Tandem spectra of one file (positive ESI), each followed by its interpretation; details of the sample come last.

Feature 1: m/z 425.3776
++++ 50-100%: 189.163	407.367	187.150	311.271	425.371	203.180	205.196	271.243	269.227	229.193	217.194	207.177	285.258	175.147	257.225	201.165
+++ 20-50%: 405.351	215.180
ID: Losses from the precursor: H2O to 407.367. No confident formula. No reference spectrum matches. Eluted at 9.2 min.

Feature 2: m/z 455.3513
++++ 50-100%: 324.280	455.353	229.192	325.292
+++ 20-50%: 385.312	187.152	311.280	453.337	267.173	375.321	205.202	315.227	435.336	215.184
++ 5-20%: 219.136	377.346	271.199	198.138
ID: Composition C30H47O3+; not identified further. Much of the strong signal is not assigned to this ion. Eluted at 9.2 min.

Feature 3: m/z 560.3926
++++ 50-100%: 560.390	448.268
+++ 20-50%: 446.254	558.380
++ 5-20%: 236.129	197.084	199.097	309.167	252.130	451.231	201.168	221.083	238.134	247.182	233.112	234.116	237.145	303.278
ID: Tentative composition C31H55NNaO6+. A better scan would help confirm this. Eluted at 9.2 min.

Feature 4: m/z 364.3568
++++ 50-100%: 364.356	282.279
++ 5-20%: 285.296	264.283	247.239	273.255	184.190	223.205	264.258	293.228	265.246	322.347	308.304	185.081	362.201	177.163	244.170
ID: Tentative composition C24H46NO+. Eluted at 9.2 min.

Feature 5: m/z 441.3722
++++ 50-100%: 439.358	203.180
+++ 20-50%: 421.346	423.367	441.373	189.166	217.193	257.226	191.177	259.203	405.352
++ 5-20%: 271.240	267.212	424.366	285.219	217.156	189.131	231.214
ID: Composition C30H49O2+; not identified further. Eluted at 9.3 min.

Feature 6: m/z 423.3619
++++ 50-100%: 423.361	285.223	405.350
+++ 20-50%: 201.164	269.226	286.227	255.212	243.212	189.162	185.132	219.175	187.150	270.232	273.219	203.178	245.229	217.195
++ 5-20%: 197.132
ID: Tentative composition C30H47O+. Eluted at 9.3 min.

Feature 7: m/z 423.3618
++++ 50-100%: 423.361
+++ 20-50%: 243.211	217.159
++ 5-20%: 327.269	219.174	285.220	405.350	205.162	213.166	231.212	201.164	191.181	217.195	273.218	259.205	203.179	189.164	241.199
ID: Composition C30H47O+; not identified further. Eluted at 9.3 min.

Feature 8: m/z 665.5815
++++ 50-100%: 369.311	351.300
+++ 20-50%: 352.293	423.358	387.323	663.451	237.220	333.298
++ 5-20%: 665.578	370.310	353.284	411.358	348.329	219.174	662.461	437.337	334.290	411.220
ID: Tentative composition C40H77N2O5+. A better scan would help confirm this. Eluted at 9.4 min.
Fragment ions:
m/z 665.578 C40H77N2O5+ (precursor)
m/z 437.337 C25H45N2O4+
m/z 423.358 C25H47N2O3+
m/z 411.358 C24H47N2O3+
m/z 369.311 C21H41N2O3+
m/z 353.284 C25H37O+
m/z 351.300 C21H39N2O2+
m/z 219.174 C15H23O+

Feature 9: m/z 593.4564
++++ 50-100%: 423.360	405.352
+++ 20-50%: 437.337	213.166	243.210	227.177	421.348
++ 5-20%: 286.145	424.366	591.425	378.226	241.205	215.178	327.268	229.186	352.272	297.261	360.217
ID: Tentative composition C39H61O4+. A better scan would help confirm this. Eluted at 9.4 min.
Fragment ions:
m/z 423.360 C30H47O+
m/z 421.348 C30H45O+
m/z 405.352 C30H45+
m/z 327.268 C23H35O+
m/z 243.210 C18H27+
m/z 215.178 C16H23+

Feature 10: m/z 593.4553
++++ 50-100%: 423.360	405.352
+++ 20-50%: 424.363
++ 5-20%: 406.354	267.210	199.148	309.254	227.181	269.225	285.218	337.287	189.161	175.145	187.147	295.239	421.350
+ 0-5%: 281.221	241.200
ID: Tentative composition C39H61O4+. Eluted at 9.4 min.
Fragment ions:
m/z 423.360 C30H47O+
m/z 405.352 C30H45+
m/z 269.225 C20H29+
m/z 267.210 C20H27+
m/z 199.148 C15H19+

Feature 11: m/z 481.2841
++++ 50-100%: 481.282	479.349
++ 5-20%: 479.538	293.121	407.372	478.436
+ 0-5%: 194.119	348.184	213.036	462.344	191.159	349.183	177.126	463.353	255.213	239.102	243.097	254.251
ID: Tentative composition C28H43NaO3P+. This ion alone may not settle the call. Eluted at 9.4 min.

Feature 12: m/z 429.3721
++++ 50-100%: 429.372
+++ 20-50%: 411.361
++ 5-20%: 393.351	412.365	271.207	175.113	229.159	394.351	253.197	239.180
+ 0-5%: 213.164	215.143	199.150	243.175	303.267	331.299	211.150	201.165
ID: Composition C29H49O2+; not identified further. A better scan would help confirm this. Eluted at 9.5 min.
Fragment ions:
m/z 429.372 C29H49O2+ (precursor)
m/z 411.361 C29H47O+ (H2O lost)
m/z 393.351 C29H45+ (2 H2O lost)
m/z 331.299 C23H39O+ (C6H10O lost)
m/z 303.267 C21H35O+
m/z 243.175 C17H23O+
m/z 229.159 C16H21O+
m/z 215.143 C15H19O+
m/z 213.164 C16H21+

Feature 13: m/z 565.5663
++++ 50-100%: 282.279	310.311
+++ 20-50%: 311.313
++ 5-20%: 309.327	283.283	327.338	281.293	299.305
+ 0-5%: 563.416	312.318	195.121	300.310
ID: [M+H]+ of C36H72N2O2; probably N-[2-(hexadecanoylamino)ethyl]octadecanamide, CCCCCCCCCCCCCCCCCC(=O)NCCNC(=O)CCCCCCCCCCCCCCC or a near isomer. Eluted at 9.5 min.
Fragment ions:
m/z 327.338 C20H43N2O+
m/z 310.311 C20H40NO+
m/z 309.327 C20H41N2+
m/z 299.305 C18H39N2O+
m/z 282.279 C18H36NO+
Chance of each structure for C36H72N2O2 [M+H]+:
N-[2-(hexadecanoylamino)ethyl]octadecanamide, CCCCCCCCCCCCCCCCCC(=O)NCCNC(=O)CCCCCCCCCCCCCCC, p=0.72
none of these, p=0.28

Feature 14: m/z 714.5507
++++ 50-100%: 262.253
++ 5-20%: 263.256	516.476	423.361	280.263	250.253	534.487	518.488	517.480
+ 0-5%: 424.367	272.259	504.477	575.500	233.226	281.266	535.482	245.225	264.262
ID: Tentatively the lipid HexCer 34:2;O3 (C40H75NO9, [M+H]+). Eluted at 9.5 min.
Fragment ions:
m/z 534.487 C34H64NO3+
m/z 516.476 C34H62NO2+
m/z 504.477 C33H62NO2+
m/z 280.263 C18H34NO+
m/z 272.259 C16H34NO2+
m/z 262.253 C18H32N+
m/z 250.253 C17H32N+

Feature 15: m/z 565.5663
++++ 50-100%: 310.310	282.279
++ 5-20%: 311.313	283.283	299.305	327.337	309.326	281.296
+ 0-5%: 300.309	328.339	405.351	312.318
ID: [M+H]+ of C36H72N2O2; probably N-[2-(hexadecanoylamino)ethyl]octadecanamide, CCCCCCCCCCCCCCCCCC(=O)NCCNC(=O)CCCCCCCCCCCCCCC or a near isomer. Eluted at 9.5 min.
Fragment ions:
m/z 327.337 C20H43N2O+
m/z 310.310 C20H40NO+
m/z 309.326 C20H41N2+
m/z 299.305 C18H39N2O+
m/z 282.279 C18H36NO+
m/z 281.296 C18H37N2+
Chance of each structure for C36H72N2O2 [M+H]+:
N-[2-(hexadecanoylamino)ethyl]octadecanamide, CCCCCCCCCCCCCCCCCC(=O)NCCNC(=O)CCCCCCCCCCCCCCC, p=0.73
none of these, p=0.27

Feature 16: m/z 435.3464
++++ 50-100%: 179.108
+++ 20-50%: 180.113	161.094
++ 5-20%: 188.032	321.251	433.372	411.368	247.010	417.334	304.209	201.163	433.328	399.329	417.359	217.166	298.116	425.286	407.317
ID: Tentative composition C27H47O4+. Much of the strong signal is not assigned to this ion. Eluted at 9.6 min.

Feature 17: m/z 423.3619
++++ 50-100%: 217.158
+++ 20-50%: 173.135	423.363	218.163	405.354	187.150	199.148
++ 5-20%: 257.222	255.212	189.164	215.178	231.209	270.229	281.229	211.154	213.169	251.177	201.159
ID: Tentative composition C30H47O+. Eluted at 9.7 min.

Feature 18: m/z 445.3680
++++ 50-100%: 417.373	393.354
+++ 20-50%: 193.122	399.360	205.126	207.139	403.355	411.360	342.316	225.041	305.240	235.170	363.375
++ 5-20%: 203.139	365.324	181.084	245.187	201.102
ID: Tentative composition C29H49O3+. Eluted at 9.7 min.

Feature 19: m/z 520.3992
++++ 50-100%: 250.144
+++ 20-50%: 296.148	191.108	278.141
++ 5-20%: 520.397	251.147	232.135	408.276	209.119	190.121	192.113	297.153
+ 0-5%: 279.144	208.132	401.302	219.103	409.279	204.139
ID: Tentative composition C31H54NO5+. A better scan would help confirm this. Eluted at 9.7 min.
Fragment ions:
m/z 520.397 C31H54NO5+ (precursor)
m/z 408.276 C23H38NO5+
m/z 296.148 C15H22NO5+
m/z 250.144 C14H20NO3+

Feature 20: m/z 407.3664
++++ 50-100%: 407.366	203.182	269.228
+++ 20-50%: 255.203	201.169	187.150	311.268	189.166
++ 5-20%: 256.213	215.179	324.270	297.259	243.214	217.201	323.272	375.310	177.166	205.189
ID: Tentative composition C30H47+. A better scan would help confirm this. Much of the strong signal is not assigned to this ion. Eluted at 9.7 min.

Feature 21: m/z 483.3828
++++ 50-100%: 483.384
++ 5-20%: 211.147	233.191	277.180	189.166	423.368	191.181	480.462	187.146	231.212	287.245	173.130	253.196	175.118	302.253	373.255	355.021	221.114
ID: Composition C32H51O3+; not identified further. Eluted at 9.7 min.

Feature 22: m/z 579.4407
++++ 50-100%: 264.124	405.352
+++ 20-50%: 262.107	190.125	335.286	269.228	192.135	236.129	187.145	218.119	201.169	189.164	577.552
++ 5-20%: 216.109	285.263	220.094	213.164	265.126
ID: Tentative composition C38H59O4+. A better scan would help confirm this. Much of the strong signal is not assigned to this ion. Eluted at 9.8 min.

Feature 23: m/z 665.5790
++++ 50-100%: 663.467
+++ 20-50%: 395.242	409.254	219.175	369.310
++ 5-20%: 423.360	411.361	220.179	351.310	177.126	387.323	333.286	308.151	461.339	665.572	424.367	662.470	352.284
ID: Tentative composition C40H77N2O5+. A better scan would help confirm this. Eluted at 9.8 min.

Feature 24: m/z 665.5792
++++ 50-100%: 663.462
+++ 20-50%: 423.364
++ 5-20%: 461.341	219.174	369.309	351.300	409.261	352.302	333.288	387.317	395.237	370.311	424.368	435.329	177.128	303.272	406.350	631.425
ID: Tentative composition C40H77N2O5+. A better scan would help confirm this. Much of the strong signal is not assigned to this ion. Eluted at 9.8 min.

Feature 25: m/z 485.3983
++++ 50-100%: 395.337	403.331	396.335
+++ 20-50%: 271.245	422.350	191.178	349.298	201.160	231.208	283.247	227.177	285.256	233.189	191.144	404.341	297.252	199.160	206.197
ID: Tentative composition C32H53O3+. Much of the strong signal is not assigned to this ion. Eluted at 9.9 min.

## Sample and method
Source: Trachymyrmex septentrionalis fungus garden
Acquired on: maXis
Run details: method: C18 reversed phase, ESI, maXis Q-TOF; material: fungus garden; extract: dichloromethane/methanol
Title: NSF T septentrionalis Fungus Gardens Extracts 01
